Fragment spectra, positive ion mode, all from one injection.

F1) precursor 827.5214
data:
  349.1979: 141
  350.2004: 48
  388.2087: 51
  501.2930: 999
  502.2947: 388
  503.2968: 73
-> Best ion formula, uncertain: C50H71N2O8+. Another ion of the same compound would help confirm this. Confidence 0.56. It comes off at 5.6 min.

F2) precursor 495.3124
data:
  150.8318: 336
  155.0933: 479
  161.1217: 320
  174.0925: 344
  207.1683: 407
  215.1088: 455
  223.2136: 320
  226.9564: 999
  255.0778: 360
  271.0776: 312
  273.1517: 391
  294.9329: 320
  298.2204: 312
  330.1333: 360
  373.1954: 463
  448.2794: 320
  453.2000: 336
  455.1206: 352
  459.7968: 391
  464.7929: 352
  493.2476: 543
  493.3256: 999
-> Best ion formula, uncertain: C29H44NaO5+. Another ion of the same compound would help confirm this. It comes off at 10.1 min.

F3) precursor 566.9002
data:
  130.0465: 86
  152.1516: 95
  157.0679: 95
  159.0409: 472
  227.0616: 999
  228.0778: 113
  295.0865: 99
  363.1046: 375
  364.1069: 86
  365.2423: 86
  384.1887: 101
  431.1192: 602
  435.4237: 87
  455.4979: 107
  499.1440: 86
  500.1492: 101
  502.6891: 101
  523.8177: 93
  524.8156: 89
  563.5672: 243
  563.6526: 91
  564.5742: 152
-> Likely inorganic or metal-containing ion. A better scan would help confirm this. Confidence 0.69. It comes off at 12.5 min.

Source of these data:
Source: Cyanobacteria
Mass spectrometer: maXis
Preparation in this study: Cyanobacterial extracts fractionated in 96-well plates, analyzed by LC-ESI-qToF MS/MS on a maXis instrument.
Sample: method: LC-ESI-qToF MS/MS, maXis
Title: Cyanobacteria
MassIVE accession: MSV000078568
